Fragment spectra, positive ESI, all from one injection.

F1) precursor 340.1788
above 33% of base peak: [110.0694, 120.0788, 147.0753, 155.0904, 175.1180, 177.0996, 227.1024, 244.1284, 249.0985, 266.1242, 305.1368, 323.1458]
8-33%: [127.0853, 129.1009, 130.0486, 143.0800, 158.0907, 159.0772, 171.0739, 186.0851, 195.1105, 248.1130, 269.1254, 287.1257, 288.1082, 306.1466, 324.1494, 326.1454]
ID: By mass alone: 158.0907 C6H12N3O2+, 143.0800 C6H11N2O2+, 130.0486 C5H8NO3+. Elutes at 3.5 min.

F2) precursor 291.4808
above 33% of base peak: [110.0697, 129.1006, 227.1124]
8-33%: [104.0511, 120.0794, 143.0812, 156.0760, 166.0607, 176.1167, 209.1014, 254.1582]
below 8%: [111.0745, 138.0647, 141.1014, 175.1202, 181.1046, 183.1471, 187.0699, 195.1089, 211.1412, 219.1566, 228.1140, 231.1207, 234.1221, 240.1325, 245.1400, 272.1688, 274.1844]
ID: No confident match or formula. Elutes at 3.5 min.

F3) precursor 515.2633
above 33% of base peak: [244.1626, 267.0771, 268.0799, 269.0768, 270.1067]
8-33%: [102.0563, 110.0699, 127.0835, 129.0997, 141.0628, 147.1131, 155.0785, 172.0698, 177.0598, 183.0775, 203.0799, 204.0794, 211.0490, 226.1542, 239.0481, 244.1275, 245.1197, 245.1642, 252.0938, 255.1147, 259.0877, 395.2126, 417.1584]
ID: By mass alone: 172.0698 C6H10N3O3+, 110.0699 C5H8N3+. Commonly read as 110.0699 (histidine immonium), though other structures fit. Elutes at 2.9 min.

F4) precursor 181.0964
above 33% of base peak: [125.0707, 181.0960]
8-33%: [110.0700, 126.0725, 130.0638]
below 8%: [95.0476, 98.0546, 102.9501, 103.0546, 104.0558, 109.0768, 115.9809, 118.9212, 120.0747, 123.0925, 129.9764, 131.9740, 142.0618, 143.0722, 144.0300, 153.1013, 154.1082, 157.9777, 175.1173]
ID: Tentative composition C9H13N2O2+. Elutes at 2.9 min.

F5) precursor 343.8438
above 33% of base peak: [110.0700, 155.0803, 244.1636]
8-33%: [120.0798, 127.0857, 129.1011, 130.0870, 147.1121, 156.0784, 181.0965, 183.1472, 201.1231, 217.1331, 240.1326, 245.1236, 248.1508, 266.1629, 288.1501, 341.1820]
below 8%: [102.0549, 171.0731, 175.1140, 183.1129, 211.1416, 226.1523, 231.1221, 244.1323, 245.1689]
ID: By mass alone: 120.0798 C8H10N+, 110.0700 C5H8N3+, 102.0549 C4H8NO2+. Commonly read as 120.0798 (phenylalanine immonium), 110.0700 (histidine immonium), though other structures fit. Elutes at 3.5 min.

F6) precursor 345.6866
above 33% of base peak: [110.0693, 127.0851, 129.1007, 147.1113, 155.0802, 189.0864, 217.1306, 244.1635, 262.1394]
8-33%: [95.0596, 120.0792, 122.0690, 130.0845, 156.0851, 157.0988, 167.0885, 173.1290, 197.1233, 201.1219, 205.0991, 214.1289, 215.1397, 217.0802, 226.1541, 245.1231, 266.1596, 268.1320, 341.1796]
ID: By mass alone: 120.0792 C8H10N+, 95.0596 C5H7N2+. Commonly read as 120.0792 (phenylalanine immonium), though other structures fit. Elutes at 3.4 min.

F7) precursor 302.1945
above 33% of base peak: [102.0901 [C5H12NO+], 123.1155 [C9H15+], 183.1508, 302.1955 [C15H28NO5+ precursor]]
8-33%: [102.0545 [C4H8NO2+], 110.0723, 128.1030, 129.1011, 132.0590, 143.1173, 156.0754, 159.0757, 181.0944, 184.1529, 203.1393, 211.1394, 213.0942, 241.1281, 272.1538]
below 8%: [101.0664, 125.0697, 132.1040, 175.1203, 183.1121, 189.0983, 189.1206, 201.1227, 273.0724]
ID: Tentative composition C15H28NO5+. A better scan would help confirm this. Elutes at 2.9 min.
Ranked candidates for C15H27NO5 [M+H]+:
- CC1(C)CC(OC(=O)CCC(=O)O)CC(C)(C)N1CCO: 10%
- CCON1C(C)(C)CC(OC(=O)CCC(=O)O)CC1(C)C: 8%
- something else: 82%

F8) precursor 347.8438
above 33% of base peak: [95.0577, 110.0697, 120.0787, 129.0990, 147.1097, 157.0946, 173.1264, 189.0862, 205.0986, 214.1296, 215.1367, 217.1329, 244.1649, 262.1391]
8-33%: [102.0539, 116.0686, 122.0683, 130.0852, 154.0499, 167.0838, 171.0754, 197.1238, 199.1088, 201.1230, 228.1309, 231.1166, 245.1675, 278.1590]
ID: By mass alone: 110.0697 C5H8N3+, 102.0539 C4H8NO2+. Commonly read as 110.0697 (histidine immonium), though other structures fit. Elutes at 3.4 min.

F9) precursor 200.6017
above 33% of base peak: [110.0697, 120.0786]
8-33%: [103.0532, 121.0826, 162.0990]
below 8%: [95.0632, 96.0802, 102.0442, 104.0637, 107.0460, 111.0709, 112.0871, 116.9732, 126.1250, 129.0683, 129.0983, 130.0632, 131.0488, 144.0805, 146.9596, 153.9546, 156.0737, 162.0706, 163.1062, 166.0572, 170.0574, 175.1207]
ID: Unassigned. Elutes at 3.5 min.

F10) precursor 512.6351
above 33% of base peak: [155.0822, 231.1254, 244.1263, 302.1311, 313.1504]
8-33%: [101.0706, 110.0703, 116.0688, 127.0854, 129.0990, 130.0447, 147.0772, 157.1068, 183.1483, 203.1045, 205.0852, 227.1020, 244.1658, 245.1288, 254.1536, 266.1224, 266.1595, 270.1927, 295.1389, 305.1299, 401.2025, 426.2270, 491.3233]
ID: By mass alone: 157.1068 C6H13N4O+, 116.0688 C5H10NO2+, 101.0706 C4H9N2O+. Elutes at 3.2 min.

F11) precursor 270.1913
above 33% of base peak: [183.1480 [C10H19N2O+ loss of C2H5N3O], 211.1431 [C11H19N2O2+ loss of CH5N3]]
8-33%: [98.0586 [C5H8NO+], 212.1464, 270.1913 [C12H24N5O2+ precursor]]
below 8%: [113.1054, 138.1259 [C9H16N+], 141.1013 [C7H13N2O+], 166.1211 [C10H16NO+], 182.1655, 184.1506, 210.1585, 253.1651 [C12H21N4O2+ loss of NH3]]
ID: [M+H]+ of C12H23N5O2; a weak lead is cyclo(L-Leu-Arg), CC(C)CC1NC(=O)C(CCCNC(=N)N)NC1=O or something close to it. Likely class: Carboxylic acids and derivatives. Elutes at 3.3 min.
Ranked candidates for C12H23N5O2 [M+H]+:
- cyclo(L-Leu-Arg), CC(C)CC1NC(=O)C(CCCNC(=N)N)NC1=O: 36%
- CCC(C)C1NC(=O)C(CCCNC(=N)N)NC1=O (in silico): 8%
- something else: 56%

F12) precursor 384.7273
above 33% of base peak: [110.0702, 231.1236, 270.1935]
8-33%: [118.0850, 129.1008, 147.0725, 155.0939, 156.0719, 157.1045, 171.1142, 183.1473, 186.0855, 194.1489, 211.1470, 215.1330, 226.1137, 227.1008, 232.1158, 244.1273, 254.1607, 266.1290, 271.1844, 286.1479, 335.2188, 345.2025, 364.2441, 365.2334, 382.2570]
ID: By mass alone: 118.0850 C5H12NO2+, 110.0702 C5H8N3+. Commonly read as 110.0702 (histidine immonium), though other structures fit. Elutes at 3.2 min.

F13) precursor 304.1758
above 33% of base peak: [217.1323 [C13H17N2O+ loss of C2H5N3O], 245.1275 [C14H17N2O2+ loss of CH5N3]]
8-33%: [98.0586 [C5H8NO+], 120.0790 [C8H10N+], 175.0858 [C10H11N2O+], 200.1057 [C13H14NO+], 218.1361, 246.1304, 304.1760 [C15H22N5O2+ precursor]]
below 8%: [130.0637, 172.1116 [C12H14N+], 201.1084, 216.1475, 244.1444, 287.1496 [C15H19N4O2+ loss of NH3]]
ID: Likely N=C(N)NCCCC1NC(=O)C(Cc2ccccc2)NC1=O or a close isomer (C15H21N5O2, [M+H]+). Likely class: Carboxylic acids and derivatives. Elutes at 3.5 min.
Ranked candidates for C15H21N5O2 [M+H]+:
- N=C(N)NCCCC1NC(=O)C(Cc2ccccc2)NC1=O: 75%
- something else: 25%

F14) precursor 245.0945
above 33% of base peak: [181.0958 [C9H13N2O2+ loss of CH4OS]]
8-33%: [125.0695 [C6H9N2O+], 182.1008]
below 8%: [153.1013 [C8H13N2O+ loss of C2H4O2S], 154.0712]
ID: [M+H]+ of C10H16N2O3S; a weak lead is Cyclo(L-Pro-OMet), C[S+]([O-])CCC1NC(=O)C2CCCN2C1=O or something close to it. Likely class: Carboxylic acids and derivatives. Elutes at 2.9 min.
Ranked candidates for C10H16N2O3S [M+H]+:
- Cyclo(L-Pro-OMet), C[S+]([O-])CCC1NC(=O)C2CCCN2C1=O: 63%
- something else: 37%

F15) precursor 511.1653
above 33% of base peak: [267.0767]
8-33%: [203.0784 [C9H12N2NaO2+], 268.0796]
below 8%: [176.0538, 204.0826, 221.0903, 269.0757]
ID: Tentative composition C20H32N4NaO6S2+. Likely class: Carboxylic acids and derivatives. Elutes at 2.9 min.

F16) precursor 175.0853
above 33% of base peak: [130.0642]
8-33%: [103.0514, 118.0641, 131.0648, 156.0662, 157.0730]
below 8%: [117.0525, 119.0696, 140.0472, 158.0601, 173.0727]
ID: Neutral losses: H2O to 157.0730, CH3NO to 130.0642. Candidate ion formulas, none certain: C10H11N2O+ (score 0.90, explains 38%). Top candidate: [M+H]+ of C10H10N2O. Assuming C10H11N2O+: main product ions: 130.0642 C9H8N+, 118.0641 C8H8N+. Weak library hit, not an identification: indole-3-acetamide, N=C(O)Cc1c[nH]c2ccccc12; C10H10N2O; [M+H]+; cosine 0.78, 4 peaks. Elutes at 3.5 min.

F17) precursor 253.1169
above 33% of base peak: [120.0798 [C8H10N+]]
8-33%: [103.0539 [C8H7+], 110.0704, 121.0818, 136.0806, 144.0773, 157.1098, 166.0869, 167.0776, 192.1127, 195.1150, 203.9364, 207.1083]
below 8%: [122.0872, 137.0772, 149.0609, 151.1245, 153.0640 [C7H9N2O2+], 153.1038, 155.0839, 156.0735, 162.0977, 165.0553, 169.1334 [C9H17N2O+ loss of C3O3], 183.1474, 202.9642, 207.9748, 209.1262 [C11H17N2O2+ loss of CO2]]
ID: Ion C12H17N2O4+, likely [M+H]+ of C12H16N2O4; structure open. Likely class: Carboxylic acids and derivatives. Elutes at 3.3 min.
Ranked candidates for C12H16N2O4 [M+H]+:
- Ser-phe, NC(CO)C(=O)NC(Cc1ccccc1)C(=O)O: 10%
- something else: 90%

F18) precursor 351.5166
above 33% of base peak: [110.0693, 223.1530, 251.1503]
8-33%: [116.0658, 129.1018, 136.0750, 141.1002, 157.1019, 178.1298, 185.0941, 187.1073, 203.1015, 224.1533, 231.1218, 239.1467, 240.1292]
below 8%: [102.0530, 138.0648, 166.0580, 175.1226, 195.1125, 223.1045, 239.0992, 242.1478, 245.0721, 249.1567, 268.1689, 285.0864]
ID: By mass alone: 138.0648 C6H8N3O+, 136.0750 C8H10NO+, 129.1018 C6H13N2O+. Elutes at 3.3 min.

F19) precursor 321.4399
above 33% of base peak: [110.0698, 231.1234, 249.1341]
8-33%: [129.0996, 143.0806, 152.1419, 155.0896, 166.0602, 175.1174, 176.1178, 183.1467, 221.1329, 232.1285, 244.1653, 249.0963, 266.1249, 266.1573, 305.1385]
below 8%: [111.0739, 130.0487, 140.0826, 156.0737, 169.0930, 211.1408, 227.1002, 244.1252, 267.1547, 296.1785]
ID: By mass alone: 110.0698 C5H8N3+. Commonly read as 110.0698 (histidine immonium), though other structures fit. Elutes at 3.2 min.

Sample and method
Mass spectrometer: maXis
Run type: medium control
Medium: BHI liquid medium
Method: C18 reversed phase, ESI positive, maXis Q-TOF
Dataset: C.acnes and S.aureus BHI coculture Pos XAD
